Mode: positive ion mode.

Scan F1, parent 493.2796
(493.279, 100) [C28H37N4O4+ (precursor)]
(265.086, 33) [C17H13O3+]
(155.118, 26) [C8H15N2O+]
(98.097, 15) [C6H12N+]
(147.044, 15) [C9H7O2+]
(251.070, 15) [C16H11O3+]
(129.139, 15) [C7H17N2+]
(112.112, 14) [C7H14N+]
(229.202, 13) [C11H25N4O+]
(204.102, 10) [C12H14NO2+]
(119.049, 10) [C8H7O+]
(100.076, 9) [C5H10NO+]
(214.192, 8) [C11H24N3O+]
(275.175, 8) [C16H23N2O2+]
(375.239, 8) [C20H31N4O3+ (C8H6O lost)]
(464.254, 7) [C27H34N3O4+ (CH3N lost)]
(84.081, 7) [C5H10N+]
(266.089, 7)
(120.057, 6) [C8H8O+•]
(322.143, 5) [C20H20NO3+ (C8H17N3O lost)]
(450.239, 5) [C26H32N3O4+ (C2H5N lost)]
(212.176, 5) [C11H22N3O+]
(360.228, 5) [C20H30N3O3+ (C8H7NO lost)]
(476.256, 4) [C28H34N3O4+ (NH3 lost)]
(349.260, 4)
(169.134, 3) [C9H17N2O+]
(419.197, 3) [C25H27N2O4+ (C3H10N2 lost)]
(203.118, 3) [C12H15N2O+]
Tentatively O=C1C2c3cc(ccc3OC2c2ccc(O)cc2)C2CC(O)=NCCCN1CCCCNCCCN2 or a related isomer (C28H36N4O4, [M+H]+). Elutes at 2.5 min.
Possible structures for C28H36N4O4 [M+H]+ (probability): 35% O=C1C2c3cc(ccc3OC2c2ccc(O)cc2)C2CC(O)=NCCCN1CCCCNCCCN2 | 12% O=C1CC2NCCCNCCCCN(CCCN1)C(=O)C=Cc1ccc(O)c(c1)Oc1ccc2cc1 | 11% O=C1CC2NCCCNCCCCN(CCCN1)C(=O)C1c3c(cccc32)OC1c1ccc(O)cc1 | 6% O=C1CC2NCCCCNCCCN(CCCN1)C(=O)C1c3cc2ccc3OC1c1ccc(O)cc1 | 36% not listed

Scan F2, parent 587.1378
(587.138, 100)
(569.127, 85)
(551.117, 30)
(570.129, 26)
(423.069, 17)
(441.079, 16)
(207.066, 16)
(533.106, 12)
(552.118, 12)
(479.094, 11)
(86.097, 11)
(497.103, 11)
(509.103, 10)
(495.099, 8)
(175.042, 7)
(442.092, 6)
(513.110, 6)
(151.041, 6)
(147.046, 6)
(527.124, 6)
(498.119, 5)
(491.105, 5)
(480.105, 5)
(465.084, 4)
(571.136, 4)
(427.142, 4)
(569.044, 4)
Mass differences fit H2O to 569.127, 2 H2O to 551.117, 3 H2O to 533.106, C6H10O4 to 441.079. Fragments with one fitting formula: 86.097 C5H12N+. Elutes at 2.5 min.

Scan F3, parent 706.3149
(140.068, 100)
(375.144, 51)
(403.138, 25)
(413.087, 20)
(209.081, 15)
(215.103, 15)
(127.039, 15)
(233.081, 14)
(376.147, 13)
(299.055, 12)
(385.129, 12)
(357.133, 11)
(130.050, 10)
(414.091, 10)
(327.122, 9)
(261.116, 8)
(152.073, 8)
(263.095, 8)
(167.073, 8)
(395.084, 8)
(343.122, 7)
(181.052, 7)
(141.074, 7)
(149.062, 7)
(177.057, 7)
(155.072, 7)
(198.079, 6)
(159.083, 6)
Fragments with one fitting formula: 130.050 C5H8NO3+, 127.039 C6H7O3+. Elutes at 2.5 min.

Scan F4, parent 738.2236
(413.086, 100) [C21H17O9+]
(299.054, 75) [C16H11O6+]
(314.066, 71) [C16H12NO6+]
(368.077, 60) [C19H14NO7+]
(329.066, 51) [C17H13O7+]
(86.060, 44) [C4H8NO+]
(85.029, 42) [C4H5O2+]
(327.056, 41) [C10H15O12+]
(395.077, 40) [C21H15O8+]
(230.106, 39)
(281.097, 38) [C21H13O+]
(394.100, 31) [C14H20NO12+]
(315.055, 29) [C9H15O12+]
(248.117, 27)
(414.097, 27) [C21H18O9+•]
(430.121, 26) [C14H24NO14+]
(309.091, 24) [C22H13O2+]
(313.039, 22) [C9H13O12+]
(287.056, 14) [C15H11O6+]
(311.057, 13)
(412.108, 12) [C14H22NO13+]
(339.055, 11) [C11H15O12+]
(357.066, 11) [C11H17O13+]
(330.073, 11) [C17H14O7+•]
(339.092, 11) [C12H19O11+]
(367.088, 10) [C13H19O12+]
(410.091, 9) [C14H20NO13+]
(140.070, 8) [C7H10NO2+]
Ion C33H40NO18+, likely [M+H]+ of C33H39NO18; structure open. Elutes at 2.4 min.

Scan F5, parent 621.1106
(287.055, 100) [C15H11O6+]
(288.058, 18)
Ion C27H25O17+, likely [M]+ of C27H25O17; structure open. Likely class: Flavonoids. Elutes at 2.5 min.
Possible structures for C27H25O17 [M]+ (probability): 9% Cyanidin 3-(3'',6''-dimalonylglucoside), O=C(O)CC(=O)OCC1OC(Oc2cc3c(O)cc(O)cc3[o+]c2-c2ccc(O)c(O)c2)C(O)C(OC(=O)CC(=O)O)C1O | 7% O=C(O)CC(=O)OC1OC(CO)C(Oc2cc3c(O)cc(O)cc3[o+]c2-c2ccc(O)c(O)c2)C(O)C1OC(=O)CC(=O)O | 84% not listed

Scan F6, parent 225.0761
(207.065, 100) [C11H11O4+ (H2O lost)]
(175.039, 91) [C10H7O3+ (CH6O2 lost)]
(166.050, 63)
(147.044, 39) [C9H7O2+ (C2H6O3 lost)]
(119.049, 36) [C8H7O+ (C3H6O4 lost)]
(192.042, 22) [C10H8O4+•]
(208.069, 17)
(176.042, 13)
(91.054, 12) [C7H7+ (C4H6O5 lost)]
(110.060, 8)
(95.049, 7) [C6H7O+ (C5H6O4 lost)]
(123.044, 7) [C7H7O2+ (C4H6O3 lost)]
(138.055, 7)
(122.060, 6)
(162.007, 4)
(148.047, 4)
Likely Sinapic acid, COc1cc(C=CC(=O)O)cc(OC)c1O or a close isomer (C11H12O5, [M+H]+). Elutes at 2.5 min.
Possible structures for C11H12O5 [M+H]+ (probability): 26% Sinapic acid, COc1cc(C=CC(=O)O)cc(OC)c1O | 74% not listed

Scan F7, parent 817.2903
(817.288, 100) [C38H50NaO18+ (precursor)]
(429.153, 97)
(205.047, 55) [C9H10NaO4+]
(232.071, 45) [C11H13NaO4+•]
(430.164, 23) [C23H26O8+•]
(207.066, 22) [C11H11O4+]
(233.079, 11) [C11H14NaO4+]
(415.141, 8)
(175.040, 5) [C10H7O3+]
(177.057, 4)
(218.058, 4)
(410.139, 4)
Ion C38H50NaO18+, likely [M+Na]+ of C38H50O18; structure open. Elutes at 2.6 min.
Possible structures for C38H50O18 [M+Na]+ (probability): 12% COc1cc(C(O)C(CO)Oc2c(OC)cc(C(O)C(CO)Oc3c(OC)cc(C=CCO)cc3OC)cc2OC)ccc1OC1OC(CO)C(O)C(O)C1O (in silico) | 88% not listed

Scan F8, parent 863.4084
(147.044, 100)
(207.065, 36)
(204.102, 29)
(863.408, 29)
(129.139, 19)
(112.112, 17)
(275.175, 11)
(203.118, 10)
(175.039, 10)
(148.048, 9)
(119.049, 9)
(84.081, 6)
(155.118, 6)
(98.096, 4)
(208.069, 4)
Fragments with one fitting formula: 155.118 C8H15N2O+, 129.139 C7H17N2+, 112.112 C7H14N+, 84.081 C5H10N+. Elutes at 2.5 min.

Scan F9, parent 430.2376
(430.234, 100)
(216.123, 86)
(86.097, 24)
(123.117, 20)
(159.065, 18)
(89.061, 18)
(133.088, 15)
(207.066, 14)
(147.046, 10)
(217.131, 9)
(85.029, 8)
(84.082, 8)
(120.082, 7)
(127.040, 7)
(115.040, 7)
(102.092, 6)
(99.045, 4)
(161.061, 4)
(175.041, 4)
Fragments with one fitting formula: 123.117 C9H15+, 102.092 C5H12NO+, 86.097 C5H12N+. Possible markers: 86.097 (leucine or isoleucine immonium). Elutes at 2.6 min.

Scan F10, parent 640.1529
(301.070, 100) [C16H13O6+]
(127.039, 83) [C6H7O3+]
(109.028, 47) [C6H5O2+]
(139.039, 42) [C7H7O3+]
(302.073, 35)
(97.029, 20) [C5H5O2+]
(81.034, 16) [C5H5O+]
(85.029, 15) [C4H5O2+]
(289.071, 13) [C15H13O6+]
(287.054, 13) [C15H11O6+]
(155.082, 12)
(231.054, 11) [C12H9NO4+•]
(213.043, 11) [C12H7NO3+•]
(123.045, 10)
(105.019, 10)
(86.097, 9)
(87.009, 9)
(137.025, 9)
(127.088, 9)
(273.080, 8) [C8H17O10+]
(99.045, 7)
(379.088, 6) [C14H19O12+]
(447.354, 6)
(145.051, 6)
(303.079, 5)
(317.053, 5)
Ion C27H30NO17+, likely [M+NH4]+ of C27H26O17; structure open. Elutes at 2.5 min.
Possible structures for C27H26O17 [M+NH4]+ (probability): 30% O=C(O)CC(=O)OCC1OC(OC2=Cc3c(O)cc(O)cc3OC2c2ccc(O)c(O)c2)C(O)C(OC(=O)CC(=O)O)C1O | 3% O=C(O)CC(=O)OCC1OC(OC2=Cc3c(O)cc(O)cc3OC2c2ccc(O)c(O)c2)C(OC(=O)CC(=O)O)C(O)C1O (in silico) | 67% not listed

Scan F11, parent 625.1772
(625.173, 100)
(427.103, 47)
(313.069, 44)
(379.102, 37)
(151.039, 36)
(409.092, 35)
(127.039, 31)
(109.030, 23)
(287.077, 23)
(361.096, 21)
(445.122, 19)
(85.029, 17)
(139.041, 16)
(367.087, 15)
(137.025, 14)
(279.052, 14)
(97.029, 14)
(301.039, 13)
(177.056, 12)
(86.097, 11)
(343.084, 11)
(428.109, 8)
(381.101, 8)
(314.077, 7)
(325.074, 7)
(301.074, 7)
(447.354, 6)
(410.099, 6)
Fragments with one fitting formula: 127.039 C6H7O3+, 86.097 C5H12N+, 85.029 C4H5O2+. Possible markers: 86.097 (leucine or isoleucine immonium). Elutes at 2.5 min.

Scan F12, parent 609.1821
(379.081, 100)
(325.071, 67) [C18H13O6+]
(397.092, 52) [C21H17O8+]
(299.054, 48) [C16H11O6+]
(303.050, 46) [C15H11O7+]
(409.092, 44)
(413.086, 43) [C21H17O9+ (C7H16O6 lost)]
(367.081, 41) [C20H15O7+]
(337.072, 39) [C19H13O6+]
(313.070, 39) [C17H13O6+]
(151.039, 38) [C8H7O3+]
(395.076, 38)
(353.065, 37) [C19H13O7+]
(295.059, 36) [C17H11O5+]
(431.097, 35) [C21H19O10+ (C7H14O5 lost)]
(323.056, 31) [C18H11O6+]
(380.087, 31)
(307.059, 30) [C18H11O5+]
(343.081, 30) [C18H15O7+]
(349.071, 30)
(541.134, 29) [C27H25O12+ (CH8O3 lost)]
(118.086, 28)
(391.089, 26) [C15H19O12+]
(439.106, 25)
(411.108, 25) [C22H19O8+ (C6H14O7 lost)]
(85.029, 24) [C4H5O2+]
(311.055, 23) [C17H11O6+]
(447.130, 23) [C22H23O10+ (C6H10O5 lost)]
Ion C28H33O15+, likely [M+H]+ of C28H32O15; structure open. Elutes at 2.6 min.

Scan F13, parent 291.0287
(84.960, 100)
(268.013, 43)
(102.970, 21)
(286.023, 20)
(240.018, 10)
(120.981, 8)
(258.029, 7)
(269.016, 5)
Likely calcium adduct ion: CaC11H11N2O5+. Elutes at 2.5 min.

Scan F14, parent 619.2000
(619.200, 100) [C28H36NaO14+ (precursor)]
(287.055, 94) [C15H11O6+]
(391.100, 11) [C17H20NaO9+]
(205.047, 8) [C9H10NaO4+]
(250.081, 7)
(251.089, 6) [C11H16NaO5+]
Tentative composition C28H36NaO14+. Another ion of the same compound would help confirm this. Elutes at 2.5 min.

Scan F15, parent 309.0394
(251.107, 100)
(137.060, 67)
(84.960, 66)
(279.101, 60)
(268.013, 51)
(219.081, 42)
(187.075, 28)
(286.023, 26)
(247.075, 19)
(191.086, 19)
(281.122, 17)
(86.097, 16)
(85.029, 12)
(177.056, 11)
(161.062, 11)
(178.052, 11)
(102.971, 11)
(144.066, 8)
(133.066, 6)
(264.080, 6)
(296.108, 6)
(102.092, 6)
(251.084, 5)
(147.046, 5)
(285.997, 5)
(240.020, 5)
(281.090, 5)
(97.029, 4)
Fragments with one fitting formula: 144.066 C6H10NO3+, 85.029 C4H5O2+. Elutes at 2.6 min.

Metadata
Sample origin: Zea mays with Bacillus subtilis
Mass spectrometer: Q-Exactive
Preparation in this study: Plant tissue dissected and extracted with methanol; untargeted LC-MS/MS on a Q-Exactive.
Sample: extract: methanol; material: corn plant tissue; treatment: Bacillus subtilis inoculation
Data set: Corn-Bacillus Interaction V
